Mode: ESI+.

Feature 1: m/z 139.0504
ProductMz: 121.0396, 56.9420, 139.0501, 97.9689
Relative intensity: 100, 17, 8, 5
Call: Neutral losses: H2O to 121.0396. Likely Urocanic acid, O=C(O)C=Cc1cnc[nH]1 (C6H6N2O2, [M+H]+). Class: Azoles.
Possible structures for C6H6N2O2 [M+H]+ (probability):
- Urocanic acid, O=C(O)C=Cc1cnc[nH]1 0.77
- none of these 0.23

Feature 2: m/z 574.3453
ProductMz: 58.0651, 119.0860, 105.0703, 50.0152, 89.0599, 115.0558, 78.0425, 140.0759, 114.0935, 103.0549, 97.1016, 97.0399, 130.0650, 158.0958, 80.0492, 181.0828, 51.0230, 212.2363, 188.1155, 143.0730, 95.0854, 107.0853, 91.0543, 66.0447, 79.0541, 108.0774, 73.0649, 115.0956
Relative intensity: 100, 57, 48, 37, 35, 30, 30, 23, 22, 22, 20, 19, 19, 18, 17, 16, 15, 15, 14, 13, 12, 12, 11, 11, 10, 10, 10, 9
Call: Low-mass fragments fit 119.0860 C9H11+, 105.0703 C8H9+, 58.0651 C3H8N+.

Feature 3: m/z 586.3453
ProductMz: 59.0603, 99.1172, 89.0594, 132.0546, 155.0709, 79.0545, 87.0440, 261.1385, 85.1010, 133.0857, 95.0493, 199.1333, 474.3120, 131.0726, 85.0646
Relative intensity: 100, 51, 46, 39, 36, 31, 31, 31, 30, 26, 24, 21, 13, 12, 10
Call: Low-mass fragments fit 99.1172 C7H15+, 89.0594 C4H9O2+, 59.0603 C2H7N2+. Often a marker: 89.0594 (polyethylene glycol unit); isomers are possible. Formula candidates: C27H48N5O9+ (score 0.20, explains 93%).

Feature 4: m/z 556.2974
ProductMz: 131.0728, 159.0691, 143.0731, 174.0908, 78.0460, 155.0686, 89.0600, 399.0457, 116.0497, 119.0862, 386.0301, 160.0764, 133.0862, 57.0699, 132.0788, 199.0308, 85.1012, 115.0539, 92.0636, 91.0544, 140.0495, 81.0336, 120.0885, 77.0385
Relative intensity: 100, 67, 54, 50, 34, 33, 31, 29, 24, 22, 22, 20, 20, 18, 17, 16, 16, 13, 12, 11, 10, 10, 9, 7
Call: Low-mass fragments fit 119.0862 C9H11+, 116.0497 C8H6N+, 89.0600 C4H9O2+. Often a marker: 89.0600 (polyethylene glycol unit); isomers are possible.

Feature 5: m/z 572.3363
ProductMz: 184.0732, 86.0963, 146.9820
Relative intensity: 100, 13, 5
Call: Fragment formulas: 184.0732 C5H15NO4P+, 86.0963 C5H12N+. Tentative composition C29H51NO8P+.

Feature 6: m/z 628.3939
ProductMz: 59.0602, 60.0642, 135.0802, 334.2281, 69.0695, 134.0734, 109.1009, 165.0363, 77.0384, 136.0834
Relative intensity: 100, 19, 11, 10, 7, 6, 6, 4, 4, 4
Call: Low-mass fragments fit 109.1009 C8H13+, 69.0695 C5H9+, 59.0602 C2H7N2+.

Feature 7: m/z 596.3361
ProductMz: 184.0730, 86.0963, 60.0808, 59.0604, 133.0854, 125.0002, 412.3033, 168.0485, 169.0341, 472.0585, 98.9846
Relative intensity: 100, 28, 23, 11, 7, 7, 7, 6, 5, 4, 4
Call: Low-mass fragments fit 86.0963 C5H12N+, 60.0808 C3H10N+, 59.0604 C2H7N2+.

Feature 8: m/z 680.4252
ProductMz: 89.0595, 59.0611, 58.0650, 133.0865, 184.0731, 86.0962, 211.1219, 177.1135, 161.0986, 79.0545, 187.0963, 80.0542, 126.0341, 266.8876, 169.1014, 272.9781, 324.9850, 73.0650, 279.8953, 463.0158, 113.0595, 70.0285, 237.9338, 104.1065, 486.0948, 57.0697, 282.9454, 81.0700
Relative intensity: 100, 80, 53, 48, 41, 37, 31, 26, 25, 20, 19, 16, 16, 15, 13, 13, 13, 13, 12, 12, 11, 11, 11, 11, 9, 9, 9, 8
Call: Low-mass fragments fit 133.0865 C6H13O3+, 89.0595 C4H9O2+, 58.0650 C3H8N+. Often a marker: 133.0865 (polyethylene glycol unit), 89.0595 (polyethylene glycol unit); isomers are possible.

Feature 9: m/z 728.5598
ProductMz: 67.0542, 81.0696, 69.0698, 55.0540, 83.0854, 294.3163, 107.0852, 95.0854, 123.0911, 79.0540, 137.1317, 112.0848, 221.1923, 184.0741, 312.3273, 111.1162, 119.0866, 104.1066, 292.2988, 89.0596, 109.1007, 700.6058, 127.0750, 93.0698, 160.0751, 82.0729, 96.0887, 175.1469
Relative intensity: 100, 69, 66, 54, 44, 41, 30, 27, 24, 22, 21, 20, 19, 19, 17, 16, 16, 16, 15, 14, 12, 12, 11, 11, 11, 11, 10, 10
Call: Tentative composition C41H79NO7P+. Class: Glycerophospholipids.

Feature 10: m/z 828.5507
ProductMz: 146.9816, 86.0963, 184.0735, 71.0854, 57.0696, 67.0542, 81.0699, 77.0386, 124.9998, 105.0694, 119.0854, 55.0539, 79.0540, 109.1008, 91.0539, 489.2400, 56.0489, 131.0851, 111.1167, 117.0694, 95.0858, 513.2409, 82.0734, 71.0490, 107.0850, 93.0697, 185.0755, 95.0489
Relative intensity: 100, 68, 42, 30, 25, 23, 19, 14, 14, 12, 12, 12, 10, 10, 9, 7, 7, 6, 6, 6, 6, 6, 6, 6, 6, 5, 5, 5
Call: Tentative composition C46H80NNaO8P+. Class: Glycerophospholipids.

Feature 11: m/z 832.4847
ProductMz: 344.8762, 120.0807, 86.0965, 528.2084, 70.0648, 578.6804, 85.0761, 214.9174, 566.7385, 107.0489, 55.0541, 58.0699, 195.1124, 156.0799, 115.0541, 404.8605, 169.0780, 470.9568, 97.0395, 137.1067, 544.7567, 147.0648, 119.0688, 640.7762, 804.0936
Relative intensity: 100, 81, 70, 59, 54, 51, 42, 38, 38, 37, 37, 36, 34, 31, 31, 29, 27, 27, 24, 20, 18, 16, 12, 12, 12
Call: Low-mass fragments fit 120.0807 C8H10N+, 86.0965 C5H12N+, 70.0648 C4H8N+. Often a marker: 120.0807 (phenylalanine immonium), 86.0965 (leucine or isoleucine immonium), 70.0648 (proline immonium); isomers are possible.

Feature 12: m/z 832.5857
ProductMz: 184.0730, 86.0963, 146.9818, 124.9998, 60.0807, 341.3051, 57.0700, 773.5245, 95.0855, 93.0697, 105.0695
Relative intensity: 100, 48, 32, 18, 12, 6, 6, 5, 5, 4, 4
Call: Peaks explained: 184.0730 C5H15NO4P+, 124.9998 C2H6O4P+, 86.0963 C5H12N+, 60.0807 C3H10N+. Likely the lipid PC 40:7 (C48H82NO8P, [M+H]+).

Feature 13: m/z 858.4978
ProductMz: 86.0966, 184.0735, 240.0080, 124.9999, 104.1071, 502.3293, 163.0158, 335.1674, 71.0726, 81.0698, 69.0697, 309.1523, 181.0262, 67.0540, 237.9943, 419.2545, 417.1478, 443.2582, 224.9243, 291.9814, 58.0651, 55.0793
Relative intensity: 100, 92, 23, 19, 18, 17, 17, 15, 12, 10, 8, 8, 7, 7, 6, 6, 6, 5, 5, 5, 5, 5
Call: Low-mass fragments fit 104.1071 C5H14NO+, 86.0966 C5H12N+, 81.0698 C6H9+. Often a marker: 104.1071 (choline); isomers are possible.

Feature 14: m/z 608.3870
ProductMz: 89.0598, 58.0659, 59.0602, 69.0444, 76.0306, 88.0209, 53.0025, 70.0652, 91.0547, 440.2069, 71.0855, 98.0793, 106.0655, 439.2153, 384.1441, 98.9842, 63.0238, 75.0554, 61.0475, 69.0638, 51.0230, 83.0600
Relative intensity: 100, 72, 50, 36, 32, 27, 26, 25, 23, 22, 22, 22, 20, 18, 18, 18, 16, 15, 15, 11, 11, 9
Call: Low-mass fragments fit 89.0598 C4H9O2+, 69.0444 C3H5N2+, 59.0602 C2H7N2+. Often a marker: 89.0598 (polyethylene glycol unit); isomers are possible.

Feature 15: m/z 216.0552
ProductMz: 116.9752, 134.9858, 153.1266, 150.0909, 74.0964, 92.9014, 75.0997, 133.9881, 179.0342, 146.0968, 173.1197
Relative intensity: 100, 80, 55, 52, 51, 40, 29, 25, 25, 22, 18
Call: Low-mass fragments fit 74.0964 C4H12N+.

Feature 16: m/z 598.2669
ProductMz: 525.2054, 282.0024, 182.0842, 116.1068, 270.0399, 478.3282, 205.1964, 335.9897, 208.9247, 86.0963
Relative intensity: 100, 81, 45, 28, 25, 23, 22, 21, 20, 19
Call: Low-mass fragments fit 116.1068 C6H14NO+, 86.0963 C5H12N+. Often a marker: 86.0963 (leucine or isoleucine immonium); isomers are possible.

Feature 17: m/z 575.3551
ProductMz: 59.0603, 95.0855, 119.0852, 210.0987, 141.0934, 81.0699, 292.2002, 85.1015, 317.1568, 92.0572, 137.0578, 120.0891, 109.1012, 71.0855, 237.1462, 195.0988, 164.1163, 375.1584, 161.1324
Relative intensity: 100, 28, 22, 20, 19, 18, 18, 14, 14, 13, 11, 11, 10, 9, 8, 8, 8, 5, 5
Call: Low-mass fragments fit 119.0852 C9H11+, 95.0855 C7H11+, 59.0603 C2H7N2+.

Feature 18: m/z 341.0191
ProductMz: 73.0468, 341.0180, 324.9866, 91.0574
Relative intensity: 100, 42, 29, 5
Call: Likely metal adduct ion.

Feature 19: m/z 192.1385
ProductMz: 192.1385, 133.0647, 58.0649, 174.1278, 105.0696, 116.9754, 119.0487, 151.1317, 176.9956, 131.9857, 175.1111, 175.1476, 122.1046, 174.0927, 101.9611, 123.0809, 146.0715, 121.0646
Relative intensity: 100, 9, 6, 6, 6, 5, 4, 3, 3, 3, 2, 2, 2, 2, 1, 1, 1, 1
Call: Neutral losses: NH3 to 175.1111, H2O to 174.1278, C3H9N to 133.0647. Main product ions: 174.1278 C12H16N+, 133.0647 C9H9O+, 105.0696 C8H9+, 58.0649 C3H8N+. Likely formula C12H17NO ([M+H]+, ion C12H18NO+).
